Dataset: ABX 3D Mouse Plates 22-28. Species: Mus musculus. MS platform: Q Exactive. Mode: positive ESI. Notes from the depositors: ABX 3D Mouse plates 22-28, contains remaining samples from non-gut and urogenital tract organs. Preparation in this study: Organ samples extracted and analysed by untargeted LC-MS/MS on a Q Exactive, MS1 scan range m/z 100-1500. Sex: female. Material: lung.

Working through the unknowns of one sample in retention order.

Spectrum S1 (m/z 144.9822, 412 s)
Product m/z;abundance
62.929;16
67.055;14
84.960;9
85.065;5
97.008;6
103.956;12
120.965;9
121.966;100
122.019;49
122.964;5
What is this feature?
Likely inorganic or metal-containing ion.

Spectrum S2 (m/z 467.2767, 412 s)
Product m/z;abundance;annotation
57.070;30;C4H9+
69.070;8;C5H9+
71.086;20;C5H11+
81.070;10;C6H9+
83.086;12;C6H11+
85.101;16;C6H13+
95.086;22;C7H11+
98.984;14;H4O4P+
109.101;8;C8H13+
137.000;7;C3H6O4P+
155.010;59;C3H8O5P+
313.273;100;C19H37O3+
314.275;10;
449.268;13;C22H42O7P+ (H2O lost)
What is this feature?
Tentative composition C22H44O8P+.

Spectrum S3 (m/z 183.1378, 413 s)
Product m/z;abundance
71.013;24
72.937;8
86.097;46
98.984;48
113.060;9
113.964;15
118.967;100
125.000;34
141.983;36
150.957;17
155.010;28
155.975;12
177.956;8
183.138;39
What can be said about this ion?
Fragments with one fitting formula: 113.060 C6H9O2+, 71.013 C3H3O2+.

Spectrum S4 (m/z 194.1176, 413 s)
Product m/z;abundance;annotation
58.066;17;C3H8N+
71.952;6;
107.049;3;C7H7O+ (C4H9NO lost)
111.969;4;
112.967;4;
112.978;3;
135.044;64;C8H7O2+ (C3H9N lost)
136.047;3;
148.977;3;
194.118;100;C11H16NO2+ precursor
Best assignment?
Ion C11H16NO2+, likely [M]+ of C11H16NO2; structure open.
Possible structures for C11H16NO2 [M]+ (probability): (4-carboxyphenyl)methyl-trimethylazanium, C[N+](C)(C)Cc1ccc(C(=O)O)cc1 0.48 | (3-carboxyphenyl)methyl-trimethylazanium, C[N+](C)(C)Cc1cccc(C(=O)O)c1 0.03 | none of these 0.49

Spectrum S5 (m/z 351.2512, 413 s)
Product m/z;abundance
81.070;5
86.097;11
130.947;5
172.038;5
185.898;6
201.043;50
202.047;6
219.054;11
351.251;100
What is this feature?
Fragments with one fitting formula: 86.097 C5H12N+, 81.070 C6H9+.

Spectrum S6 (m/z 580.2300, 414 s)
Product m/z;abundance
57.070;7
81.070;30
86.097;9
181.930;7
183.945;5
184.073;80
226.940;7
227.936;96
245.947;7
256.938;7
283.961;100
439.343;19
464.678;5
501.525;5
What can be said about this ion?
Fragments with one fitting formula: 86.097 C5H12N+, 81.070 C6H9+, 57.070 C4H9+.

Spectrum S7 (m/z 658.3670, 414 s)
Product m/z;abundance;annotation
57.070;9;C4H9+
67.054;5;C5H7+
71.073;7;
85.101;5;C6H13+
86.097;97;C5H12N+
95.086;21;C7H11+
113.060;18;C6H9O2+
141.055;7;C7H9O3+
146.982;71;C2H5NaO4P+
184.074;57;
475.301;100;
476.307;9;
599.296;21;C28H49NaO10P+ (C3H9N lost)
656.244;5;
Identity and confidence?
Tentative composition C31H58NNaO10P+.

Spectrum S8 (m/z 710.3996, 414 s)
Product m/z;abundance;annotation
57.070;4;C4H9+
86.096;34;C5H12N+
146.982;19;C2H5NaO4P+
184.073;100;
185.078;5;
Which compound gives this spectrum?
Tentative composition C35H62NNaO10P+. Another ion of the same compound would help confirm this.

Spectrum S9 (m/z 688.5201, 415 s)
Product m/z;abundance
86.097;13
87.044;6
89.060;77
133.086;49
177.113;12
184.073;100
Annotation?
Fragments with one fitting formula: 133.086 C6H13O3+, 89.060 C4H9O2+, 87.044 C4H7O2+, 86.097 C5H12N+.

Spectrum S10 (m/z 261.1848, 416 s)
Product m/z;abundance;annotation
71.086;100;C5H11+
93.070;16;C7H9+
95.085;26;C7H11+
99.081;75;C6H11O+
107.085;28;C8H11+
121.102;15;C9H13+
145.101;17;C11H13+
147.081;16;C10H11O+
147.117;14;C11H15+
163.112;41;C11H15O+ (C6H10O lost)
203.179;16;C15H23+ (C2H2O2 lost)
243.175;15;C17H23O+ (H2O lost)
243.210;39;
261.185;84;C17H25O2+ precursor
Best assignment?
Tentatively the lipid FA 17:4;O (C17H26O3, [M+H-H2O]+).

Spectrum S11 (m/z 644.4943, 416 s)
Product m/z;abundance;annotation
81.070;8;C6H9+
86.097;19;
87.044;8;C4H7O2+
89.060;100;C4H9O2+
133.086;54;C6H13O3+
146.982;17;
177.112;15;C8H17O4+
184.074;5;
459.282;4;C20H43O11+
461.323;17;
585.316;6;
Which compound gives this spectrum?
Ion C32H70NO11+, likely [M+NH4]+ of C32H66O11; structure open.
Possible structures for C32H66O11 [M+NH4]+ (probability): CCCCCCCCCCCCOCCOCCOCCOCCOCCOCCOCCOCCOCCOCCO 0.37 | CC(C)CC(C)CC(CC(C)C)OCCOCCOCCOCCOCCOCCOCCOCCOCCOCCO 0.06 | CCCCCCCCCCC(C)OCCOCCOCCOCCOCCOCCOCCOCCOCCOCCO (in silico) 0.04 | none of these 0.53

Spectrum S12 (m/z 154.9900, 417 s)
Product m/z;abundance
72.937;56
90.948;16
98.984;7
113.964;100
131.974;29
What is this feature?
Likely inorganic or metal-containing ion.

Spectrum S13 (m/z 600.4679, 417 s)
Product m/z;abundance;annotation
87.044;5;C4H7O2+
89.060;100;C4H9O2+
133.086;56;C6H13O3+
177.112;16;C8H17O4+
415.254;9;C18H39O10+
What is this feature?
[M+NH4]+ of C30H62O10; probably Polidocanol, CCCCCCCCCCCCOCCOCCOCCOCCOCCOCCOCCOCCOCCO or a near isomer.
Possible structures for C30H62O10 [M+NH4]+ (probability): Polidocanol, CCCCCCCCCCCCOCCOCCOCCOCCOCCOCCOCCOCCOCCO 0.86 | none of these 0.14

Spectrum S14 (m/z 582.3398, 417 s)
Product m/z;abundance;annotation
57.070;26;C4H9+
71.086;30;C5H11+
85.101;16;C6H13+
95.086;22;C7H11+
101.023;18;C4H5O3+
142.026;56;C2H9NO4P+
155.010;23;C3H8O5P+
175.060;31;C7H11O5+
229.936;30;
241.972;15;
285.962;62;
341.305;50;C21H41O3+
441.321;100;C25H45O6+
442.324;17;
Best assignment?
Tentatively the lipid PE 22:1;O2 (C27H52NO10P, [M+H]+). This scan alone may not settle the call.

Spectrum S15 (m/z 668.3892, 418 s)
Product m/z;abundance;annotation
57.070;7;C4H9+
79.102;6;
86.097;64;C5H12N+
146.982;100;C2H5NaO4P+
184.073;67;
188.030;8;
304.716;6;
379.669;7;
401.167;7;
429.674;8;
485.326;77;
589.175;7;
609.315;7;C30H51NaO9P+ (C3H9N lost)
668.388;8;C33H60NNaO9P+ precursor
What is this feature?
Tentative composition C33H60NNaO9P+.

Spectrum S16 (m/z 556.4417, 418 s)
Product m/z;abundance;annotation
89.060;100;C4H9O2+
133.086;61;C6H13O3+
177.112;19;C8H17O4+
371.227;18;C16H35O9+
Identity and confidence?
[M+NH4]+ of C28H58O9; probably Octaethylene glycol monododecyl ether, CCCCCCCCCCCCOCCOCCOCCOCCOCCOCCOCCOCCO or a near isomer.
Possible structures for C28H58O9 [M+NH4]+ (probability): Octaethylene glycol monododecyl ether, CCCCCCCCCCCCOCCOCCOCCOCCOCCOCCOCCOCCO 0.75 | none of these 0.25

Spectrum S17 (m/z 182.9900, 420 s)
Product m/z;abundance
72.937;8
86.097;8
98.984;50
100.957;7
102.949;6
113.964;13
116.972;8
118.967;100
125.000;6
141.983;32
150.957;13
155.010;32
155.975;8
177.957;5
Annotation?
Likely inorganic or metal-containing ion.

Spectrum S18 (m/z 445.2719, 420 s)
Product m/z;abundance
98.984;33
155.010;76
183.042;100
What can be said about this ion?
Ranked ion formulas (unconfirmed): C23H42O6P+ (score 0.46, explains 92%).

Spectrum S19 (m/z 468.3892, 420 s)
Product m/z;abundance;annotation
89.060;100;
133.086;56;
155.011;10;
177.112;17;
183.042;6;
283.175;40;C12H27O7+
314.278;5;
Identity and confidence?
Ion C24H54NO7+, likely [M+NH4]+ of C24H50O7; structure open.
Possible structures for C24H50O7 [M+NH4]+ (probability): Hexaethylene glycol monododecyl ether, CCCCCCCCCCCCOCCOCCOCCOCCOCCOCCO 0.15 | CCCCCCCCCCC(C)OCCOCCOCCOCCOCCOCCO (in silico) 0.05 | CCCCCCCC(CCCC)OCCOCCOCCOCCOCCOCCO 0.04 | none of these 0.76

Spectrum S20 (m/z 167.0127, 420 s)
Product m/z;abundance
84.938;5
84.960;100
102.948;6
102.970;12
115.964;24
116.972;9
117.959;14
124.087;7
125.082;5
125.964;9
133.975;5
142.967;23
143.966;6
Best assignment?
Likely inorganic or metal-containing ion.

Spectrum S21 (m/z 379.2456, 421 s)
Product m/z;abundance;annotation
60.924;2;
89.060;12;
183.079;3;
195.123;15;C8H19O5+
239.074;3;
287.931;3;
379.245;100;C20H36NaO5+ precursor
Best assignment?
Tentative composition C20H36NaO5+. Another ion of the same compound would help confirm this.

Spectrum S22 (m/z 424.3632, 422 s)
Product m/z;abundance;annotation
89.060;100;
133.086;61;
177.112;8;
195.123;4;C8H19O5+
239.149;60;C10H23O6+
240.152;4;
Which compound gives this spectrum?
[M+NH4]+ of C22H46O6; probably Laureth-5, CCCCCCCCCCCCOCCOCCOCCOCCOCCO or a near isomer.
Possible structures for C22H46O6 [M+NH4]+ (probability): Laureth-5, CCCCCCCCCCCCOCCOCCOCCOCCOCCO 0.49 | CCCCCCCCCCC(C)OCCOCCOCCOCCOCCO 0.17 | CCCCCCCCCC(CC)OCCOCCOCCOCCOCCO 0.09 | CCCCCCCC(CCCC)OCCOCCOCCOCCOCCO 0.04 | none of these 0.21

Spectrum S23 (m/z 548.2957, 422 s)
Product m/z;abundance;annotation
57.070;14;C4H9+
71.086;14;C5H11+
81.070;9;C6H9+
85.101;10;C6H13+
110.021;11;C3H5NNaO2+
120.966;53;
176.992;11;C3H7NaO5P+
189.987;9;C3H6NNaO5P+
195.003;16;C3H9NaO6P+
207.998;94;C3H8NNaO6P+
341.305;68;C21H41O3+
443.252;41;C21H41NaO6P+
461.264;100;C21H43NaO7P+ (C3H5NO2 lost)
548.295;33;C24H48NNaO9P+ precursor
What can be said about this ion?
Tentatively the lipid LPS 18:0 (C24H48NO9P, [M+Na]+).

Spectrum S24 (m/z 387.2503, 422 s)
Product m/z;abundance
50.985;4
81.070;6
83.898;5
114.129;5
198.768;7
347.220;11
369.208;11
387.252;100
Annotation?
Tentative composition C22H36NaO4+.

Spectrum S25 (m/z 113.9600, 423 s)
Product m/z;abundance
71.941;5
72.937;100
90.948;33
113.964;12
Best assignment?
Likely inorganic or metal-containing ion.

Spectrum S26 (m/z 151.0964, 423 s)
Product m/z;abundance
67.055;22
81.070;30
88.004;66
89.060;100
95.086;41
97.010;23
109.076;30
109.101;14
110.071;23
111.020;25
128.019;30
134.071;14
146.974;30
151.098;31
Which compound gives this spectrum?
Precursor loses NH3 to 134.071. Fragments with one fitting formula: 134.071 C7H8N3+, 110.071 C5H8N3+, 109.076 C6H9N2+, 89.060 C4H9O2+.

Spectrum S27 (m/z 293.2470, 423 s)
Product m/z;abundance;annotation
67.055;63;C5H7+
69.070;10;C5H9+
81.070;100;C6H9+
93.070;13;C7H9+
95.086;96;C7H11+
107.086;14;C8H11+
109.101;53;C8H13+
121.101;16;C9H13+
123.117;30;C9H15+
135.117;14;C10H15+
137.133;17;C10H17+
173.132;10;
261.220;14;
293.247;25;C19H33O2+ precursor
What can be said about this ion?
Tentatively the lipid FA 18:3 methyl ester (C19H32O2, [M+H]+).

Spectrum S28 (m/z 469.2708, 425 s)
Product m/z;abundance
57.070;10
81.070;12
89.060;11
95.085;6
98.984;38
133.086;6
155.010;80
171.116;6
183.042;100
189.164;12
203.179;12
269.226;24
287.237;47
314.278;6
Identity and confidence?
Ranked ion formulas (unconfirmed): C25H42O6P+ (score 0.54, explains 91%). If right, neutral C25H41O6P, [M+H]+. If C25H42O6P+: peaks explained: 287.237 C20H31O+, 269.226 C20H29+, 203.179 C15H23+, 189.164 C14H21+, 183.042 C5H12O5P+, 171.116 C13H15+, 155.010 C3H8O5P+, 98.984 H4O4P+, 95.085 C7H11+, 81.070 C6H9+, 57.070 C4H9+.

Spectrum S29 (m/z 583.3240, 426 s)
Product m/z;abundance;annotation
57.070;15;C4H9+
71.086;17;C5H11+
81.070;5;C6H9+
85.101;6;C6H13+
95.086;11;C7H11+
97.101;11;C7H13+
98.984;34;H4O4P+
109.101;6;C8H13+
155.010;100;C3H8O5P+
231.931;5;
285.962;5;
287.958;13;
341.305;47;C21H41O3+
342.309;5;
Identity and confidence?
Likely the lipid LPI 18:0 (C27H53O12P, [M+H-H2O]+).
